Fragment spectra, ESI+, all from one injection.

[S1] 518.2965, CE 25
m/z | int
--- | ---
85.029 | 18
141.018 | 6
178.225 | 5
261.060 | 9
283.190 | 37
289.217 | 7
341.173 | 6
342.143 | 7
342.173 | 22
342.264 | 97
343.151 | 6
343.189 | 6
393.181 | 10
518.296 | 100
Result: Precursor loses C6H8O6 to 342.264. Fragments with one fitting formula: 85.029 C4H5O2+. No formula scored well. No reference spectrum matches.

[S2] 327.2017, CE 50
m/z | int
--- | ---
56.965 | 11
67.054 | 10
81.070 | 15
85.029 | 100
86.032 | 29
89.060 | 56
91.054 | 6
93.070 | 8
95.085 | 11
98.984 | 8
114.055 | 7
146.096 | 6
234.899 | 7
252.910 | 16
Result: Tentative composition C14H31O8+. Possibly formed in the source.
Peak assignments: 67.054: C5H7+; 81.070: C6H9+; 85.029: C4H5O2+; 89.060: C4H9O2+; 91.054: C7H7+; 93.070: C7H9+; 95.085: C7H11+

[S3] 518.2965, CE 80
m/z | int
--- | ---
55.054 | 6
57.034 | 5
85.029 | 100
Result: Tentative composition C25H44NO10+.
Peak assignments: 55.054: C4H7+; 57.034: C3H5O+; 85.029: C4H5O2+

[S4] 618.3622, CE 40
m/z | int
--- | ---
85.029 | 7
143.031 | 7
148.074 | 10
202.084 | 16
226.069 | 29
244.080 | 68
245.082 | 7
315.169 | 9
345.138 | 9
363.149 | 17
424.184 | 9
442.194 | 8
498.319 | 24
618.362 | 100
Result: Tentative composition C32H53NNaO9+.
Structure candidates for C32H53NO9 [M+Na]+, most likely first: CC(=O)NC1C(OC2CCC3(C)C(CCC4C3CC(O)C3(C)C(C(C)CCC(=O)O)CCC43)C2)OC(CO)C(O)C1O 0.29; CC(=O)NC1C(OC2CCC3(C)C(C2)CC(O)C2C3CCC3(C)C(C(C)CCC(=O)O)CCC23)OC(CO)C(O)C1O 0.06; CC(=O)NC1C(OC2CCC3(C)C(C2)C(O)CC2C4CCC(C(C)CCC(=O)O)C4(C)CCC23)OC(CO)C(O)C1O 0.04; CC(=O)NC1C(OC2CC3C4CCC(C(C)CCC(=O)O)C4(C)CCC3C3(C)CCC(O)CC23)OC(CO)C(O)C1O 0.04; none of these 0.57
Peak assignments: 85.029: C4H5O2+; 143.031: C4H8NaO4+; 148.074: C7H11NNaO+; 202.084: C10H13NNaO2+; 226.069: C8H13NNaO5+; 244.080: C8H15NNaO6+; 315.169: C15H25NO6+•; 498.319: C28H45NNaO5+ (C4H8O4 lost); 618.362: C32H53NNaO9+ precursor

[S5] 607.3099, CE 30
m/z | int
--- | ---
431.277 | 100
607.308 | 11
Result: [M+Na]+ of C30H48O11; probably Cholic acid glucuronide, CC(CCC(=O)O)C1CCC2C3C(O)CC4CC(OC5OC(C(=O)O)C(O)C(O)C5O)CCC4(C)C3CC(O)C12C or a near isomer.
Structure candidates for C30H48O11 [M+Na]+, most likely first: choloyl-24-O-(beta-glucuronate), CC(CCC(=O)OC1OC(C(=O)O)C(O)C(O)C1O)C1CCC2C3C(O)CC4CC(O)CCC4(C)C3CC(O)C12C 0.07; Cholic acid glucuronide, CC(CCC(=O)O)C1CCC2C3C(O)CC4CC(OC5OC(C(=O)O)C(O)C(O)C5O)CCC4(C)C3CC(O)C12C 0.04; none of these 0.89
Peak assignments: 431.277: C24H40NaO5+ (C6H8O6 lost); 607.308: C30H48NaO11+ precursor

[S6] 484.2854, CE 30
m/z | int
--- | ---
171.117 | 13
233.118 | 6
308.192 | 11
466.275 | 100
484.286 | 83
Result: Ion C32H38NO3+, likely [M+H]+ of C32H37NO3; structure open.
Structure candidates for C32H37NO3 [M+H]+, most likely first: CC(C)(C(=O)O)c1ccc(C(O)CCCN2CCC(=C(c3ccccc3)c3ccccc3)CC2)cc1 0.36; Cc1cc(C(O)CCCN2CCC(=C(c3ccccc3)c3ccccc3)CC2)ccc1C(C)C(=O)O 0.03; none of these 0.61
Peak assignments: 171.117: C13H15+; 233.118: C14H17O3+; 466.275: C32H36NO2+ (H2O lost); 484.286: C32H38NO3+ precursor

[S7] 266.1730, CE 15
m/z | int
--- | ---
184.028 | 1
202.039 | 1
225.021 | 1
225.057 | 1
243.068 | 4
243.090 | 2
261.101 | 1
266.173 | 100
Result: The ion is C13H25NNaO3+. Another ion of the same compound would help confirm this.

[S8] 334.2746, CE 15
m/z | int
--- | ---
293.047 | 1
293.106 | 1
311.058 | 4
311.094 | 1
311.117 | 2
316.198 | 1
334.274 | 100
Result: Tentative composition C21H36NO2+.

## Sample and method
Species named by the depositors: Homo sapiens
Dataset: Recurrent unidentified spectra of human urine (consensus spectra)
